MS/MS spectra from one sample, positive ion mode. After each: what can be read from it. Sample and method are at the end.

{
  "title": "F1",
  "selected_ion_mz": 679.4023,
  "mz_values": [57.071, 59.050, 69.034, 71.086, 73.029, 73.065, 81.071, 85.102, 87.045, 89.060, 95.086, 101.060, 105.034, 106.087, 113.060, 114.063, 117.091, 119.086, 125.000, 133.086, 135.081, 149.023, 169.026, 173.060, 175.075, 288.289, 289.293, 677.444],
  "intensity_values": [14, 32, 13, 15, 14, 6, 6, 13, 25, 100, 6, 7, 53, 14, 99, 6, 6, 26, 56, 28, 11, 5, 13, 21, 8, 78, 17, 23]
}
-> Small ions: 106.087 C4H12NO2+, 89.060 C4H9O2+, 87.045 C4H7O2+, 85.102 C6H13+, 81.071 C6H9+, 73.029 C3H5O2+, 71.086 C5H11+, 59.050 C3H7O+, 57.071 C4H9+. Often a marker: 89.060 (polyethylene glycol unit); isomers are possible. No formula scored well. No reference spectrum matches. Observed at 1457 s.

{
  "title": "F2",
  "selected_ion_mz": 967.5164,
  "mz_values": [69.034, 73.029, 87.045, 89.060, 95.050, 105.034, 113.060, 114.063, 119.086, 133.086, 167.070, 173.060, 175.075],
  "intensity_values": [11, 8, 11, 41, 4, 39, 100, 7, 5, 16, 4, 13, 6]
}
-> Small ions: 89.060 C4H9O2+, 87.045 C4H7O2+, 73.029 C3H5O2+. Often a marker: 89.060 (polyethylene glycol unit); isomers are possible. No formula scored well. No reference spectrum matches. Observed at 1457 s.

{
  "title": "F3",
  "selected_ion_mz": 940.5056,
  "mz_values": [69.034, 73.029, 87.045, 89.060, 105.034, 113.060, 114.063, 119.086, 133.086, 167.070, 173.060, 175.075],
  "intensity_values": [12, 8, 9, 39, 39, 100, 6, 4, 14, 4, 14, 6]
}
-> Small ions: 89.060 C4H9O2+, 87.045 C4H7O2+, 73.029 C3H5O2+. Often a marker: 89.060 (polyethylene glycol unit); isomers are possible. No formula scored well. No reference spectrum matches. Observed at 1457 s.

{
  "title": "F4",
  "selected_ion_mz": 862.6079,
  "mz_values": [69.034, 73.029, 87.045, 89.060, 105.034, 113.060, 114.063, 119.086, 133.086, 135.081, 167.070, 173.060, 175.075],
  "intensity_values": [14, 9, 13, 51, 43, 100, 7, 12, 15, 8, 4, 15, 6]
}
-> Small ions: 89.060 C4H9O2+, 87.045 C4H7O2+, 73.029 C3H5O2+. Often a marker: 89.060 (polyethylene glycol unit); isomers are possible. No formula scored well. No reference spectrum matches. Observed at 1458 s.

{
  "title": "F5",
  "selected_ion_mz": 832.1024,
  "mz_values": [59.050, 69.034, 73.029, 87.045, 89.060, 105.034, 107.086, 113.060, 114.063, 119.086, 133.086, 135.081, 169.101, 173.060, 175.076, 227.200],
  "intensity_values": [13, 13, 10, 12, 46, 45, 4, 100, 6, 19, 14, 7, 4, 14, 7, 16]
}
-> Small ions: 89.060 C4H9O2+, 87.045 C4H7O2+, 73.029 C3H5O2+, 59.050 C3H7O+. Often a marker: 89.060 (polyethylene glycol unit); isomers are possible. No formula scored well. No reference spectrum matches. Observed at 1458 s.

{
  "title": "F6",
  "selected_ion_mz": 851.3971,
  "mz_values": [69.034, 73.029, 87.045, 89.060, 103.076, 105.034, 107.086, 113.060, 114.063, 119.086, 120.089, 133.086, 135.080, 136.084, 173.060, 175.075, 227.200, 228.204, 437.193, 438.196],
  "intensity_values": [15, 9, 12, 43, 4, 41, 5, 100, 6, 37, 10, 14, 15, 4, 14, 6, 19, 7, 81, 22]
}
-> Small ions: 89.060 C4H9O2+, 87.045 C4H7O2+, 73.029 C3H5O2+. Often a marker: 89.060 (polyethylene glycol unit); isomers are possible. No formula scored well. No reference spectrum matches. Observed at 1458 s.

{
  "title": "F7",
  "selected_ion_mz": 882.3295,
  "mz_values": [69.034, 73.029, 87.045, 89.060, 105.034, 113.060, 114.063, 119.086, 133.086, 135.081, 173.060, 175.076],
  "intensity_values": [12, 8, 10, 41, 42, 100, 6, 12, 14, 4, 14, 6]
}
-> Small ions: 89.060 C4H9O2+, 87.045 C4H7O2+, 73.029 C3H5O2+. Often a marker: 89.060 (polyethylene glycol unit); isomers are possible. No formula scored well. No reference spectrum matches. Observed at 1459 s.

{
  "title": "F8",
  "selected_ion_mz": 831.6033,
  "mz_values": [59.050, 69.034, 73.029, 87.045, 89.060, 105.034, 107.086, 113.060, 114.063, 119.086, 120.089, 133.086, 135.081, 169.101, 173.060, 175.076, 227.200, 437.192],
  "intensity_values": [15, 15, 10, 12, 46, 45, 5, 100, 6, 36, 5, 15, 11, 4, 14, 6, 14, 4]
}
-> Small ions: 89.060 C4H9O2+, 87.045 C4H7O2+, 73.029 C3H5O2+, 59.050 C3H7O+. Often a marker: 89.060 (polyethylene glycol unit); isomers are possible. No formula scored well. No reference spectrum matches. Observed at 1459 s.

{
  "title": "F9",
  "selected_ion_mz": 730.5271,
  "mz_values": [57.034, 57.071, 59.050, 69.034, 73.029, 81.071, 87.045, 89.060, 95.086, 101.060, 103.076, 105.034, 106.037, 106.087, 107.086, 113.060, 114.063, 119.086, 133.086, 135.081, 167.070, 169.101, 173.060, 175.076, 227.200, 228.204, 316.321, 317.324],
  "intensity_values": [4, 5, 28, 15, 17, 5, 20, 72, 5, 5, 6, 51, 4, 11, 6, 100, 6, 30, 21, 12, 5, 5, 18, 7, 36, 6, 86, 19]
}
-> Ion formula probably C36H76NO13+. Observed at 1460 s.
Peak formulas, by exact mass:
- 316.321: C19H42NO2+
- 227.200: C14H27O2+
- 175.076: C11H11O2+
- 169.101: C13H13+
- 167.070: C9H11O3+
- 135.081: C9H11O+
- 119.086: C9H11+
- 113.060: C6H9O2+
- 107.086: C8H11+
- 105.034: C7H5O+
- 103.076: C5H11O2+
- 101.060: C5H9O2+
- 95.086: C7H11+
- 89.060: C4H9O2+
- 87.045: C4H7O2+
- 81.071: C6H9+
- 73.029: C3H5O2+
- 69.034: C4H5O+
- 59.050: C3H7O+
- 57.071: C4H9+
- 57.034: C3H5O+

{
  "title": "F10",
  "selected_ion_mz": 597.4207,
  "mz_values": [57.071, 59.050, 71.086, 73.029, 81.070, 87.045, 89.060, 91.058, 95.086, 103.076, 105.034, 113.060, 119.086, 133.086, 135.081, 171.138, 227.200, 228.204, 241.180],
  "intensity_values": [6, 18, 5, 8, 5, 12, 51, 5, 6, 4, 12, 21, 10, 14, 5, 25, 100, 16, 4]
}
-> Ion formula probably C30H61O11+. Observed at 1460 s.
Peak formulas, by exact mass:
- 241.180: C14H25O3+
- 227.200: C14H27O2+
- 171.138: C10H19O2+
- 135.081: C9H11O+
- 119.086: C9H11+
- 113.060: C6H9O2+
- 105.034: C7H5O+
- 103.076: C5H11O2+
- 95.086: C7H11+
- 89.060: C4H9O2+
- 87.045: C4H7O2+
- 81.070: C6H9+
- 73.029: C3H5O2+
- 71.086: C5H11+
- 59.050: C3H7O+
- 57.071: C4H9+
Chance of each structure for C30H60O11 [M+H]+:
- 0.28 CCCCCCCCCCCC(=O)OCCOCCOCCOCCOCCOCCOCCOCCOCCO
- 0.72 none of these

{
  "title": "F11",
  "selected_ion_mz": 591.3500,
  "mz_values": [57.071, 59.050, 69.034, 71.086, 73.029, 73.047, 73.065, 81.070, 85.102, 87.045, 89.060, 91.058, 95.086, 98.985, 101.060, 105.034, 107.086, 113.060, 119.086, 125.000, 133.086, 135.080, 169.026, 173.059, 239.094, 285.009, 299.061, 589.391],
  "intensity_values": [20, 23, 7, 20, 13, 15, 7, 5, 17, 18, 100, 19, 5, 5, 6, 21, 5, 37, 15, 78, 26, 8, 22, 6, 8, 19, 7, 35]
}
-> Ion formula probably C26H56O12P+. Observed at 1460 s.
Peak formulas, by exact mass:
- 239.094: C12H15O5+
- 169.026: C4H10O5P+
- 135.080: C9H11O+
- 125.000: C2H6O4P+
- 119.086: C9H11+
- 113.060: C6H9O2+
- 107.086: C8H11+
- 105.034: C7H5O+
- 101.060: C5H9O2+
- 98.985: H4O4P+
- 95.086: C7H11+
- 89.060: C4H9O2+
- 87.045: C4H7O2+
- 85.102: C6H13+
- 81.070: C6H9+
- 73.065: C4H9O+
- 73.029: C3H5O2+
- 71.086: C5H11+
- 69.034: C4H5O+
- 59.050: C3H7O+
- 57.071: C4H9+
Chance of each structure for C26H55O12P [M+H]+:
- 0.17 CCCCCCCCCCOCCOCCOCCOCCOCCOCCOCCOCCOP(=O)(O)O (in silico)
- 0.83 none of these

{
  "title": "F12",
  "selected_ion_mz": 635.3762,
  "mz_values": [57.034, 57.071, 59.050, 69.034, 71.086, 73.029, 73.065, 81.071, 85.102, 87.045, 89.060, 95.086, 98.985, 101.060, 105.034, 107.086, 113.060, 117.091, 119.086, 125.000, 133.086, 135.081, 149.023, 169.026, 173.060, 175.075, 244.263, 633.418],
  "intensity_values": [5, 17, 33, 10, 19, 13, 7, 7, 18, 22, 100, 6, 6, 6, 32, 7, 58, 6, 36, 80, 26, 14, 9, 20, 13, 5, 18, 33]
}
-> Ion formula probably C35H51N6O3S+. This spectrum alone may not be enough to confirm it. Observed at 1461 s.
Peak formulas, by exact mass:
- 244.263: C15H34NO+
- 135.081: C9H11O+
- 125.000: C4HN2O3+
- 119.086: C9H11+
- 117.091: C6H13O2+
- 113.060: C6H9O2+
- 107.086: C8H11+
- 105.034: C7H5O+
- 101.060: C5H9O2+
- 95.086: C7H11+
- 87.045: C4H7O2+
- 85.102: C6H13+
- 81.071: C6H9+
- 73.065: C4H9O+
- 73.029: C3H5O2+
- 71.086: C5H11+
- 69.034: C4H5O+
- 59.050: C3H7O+
- 57.071: C4H9+
- 57.034: C3H5O+
Chance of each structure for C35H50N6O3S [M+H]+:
- 0.40 CC(C)c1nc(CN(C)C(=O)NC(CCN2CCOCC2)C(=O)NC(CCC(N)Cc2ccccc2)Cc2ccccc2)cs1
- 0.60 none of these

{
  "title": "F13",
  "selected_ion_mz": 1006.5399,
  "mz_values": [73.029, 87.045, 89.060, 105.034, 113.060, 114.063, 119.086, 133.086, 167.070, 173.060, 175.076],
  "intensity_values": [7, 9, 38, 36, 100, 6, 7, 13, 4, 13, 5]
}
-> Small ions: 89.060 C4H9O2+, 87.045 C4H7O2+, 73.029 C3H5O2+. Often a marker: 89.060 (polyethylene glycol unit); isomers are possible. No formula scored well. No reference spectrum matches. Observed at 1461 s.

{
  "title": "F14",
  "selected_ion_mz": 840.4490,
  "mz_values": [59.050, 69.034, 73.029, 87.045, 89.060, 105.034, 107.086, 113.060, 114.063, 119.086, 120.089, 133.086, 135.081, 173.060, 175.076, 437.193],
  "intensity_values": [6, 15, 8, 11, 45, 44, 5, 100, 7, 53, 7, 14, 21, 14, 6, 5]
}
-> Small ions: 89.060 C4H9O2+, 87.045 C4H7O2+, 73.029 C3H5O2+, 59.050 C3H7O+. Often a marker: 89.060 (polyethylene glycol unit); isomers are possible. No formula scored well. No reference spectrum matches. Observed at 1461 s.

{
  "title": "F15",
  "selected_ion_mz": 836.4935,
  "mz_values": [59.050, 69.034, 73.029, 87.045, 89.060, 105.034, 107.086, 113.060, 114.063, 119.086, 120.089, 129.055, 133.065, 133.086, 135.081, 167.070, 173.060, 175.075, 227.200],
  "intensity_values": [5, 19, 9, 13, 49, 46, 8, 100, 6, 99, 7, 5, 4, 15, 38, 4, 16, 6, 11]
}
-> Small ions: 89.060 C4H9O2+, 87.045 C4H7O2+, 73.029 C3H5O2+. Often a marker: 89.060 (polyethylene glycol unit); isomers are possible. No formula scored well. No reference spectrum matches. Observed at 1461 s.

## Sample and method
Organism or sample type: Theonella swinhoei
MS platform: Q Exactive
Sample metadata: strain: yellow chemotype
Data set: Theonella swinhoei (yellow chemotype) and Entotheonella enriched cell fractions
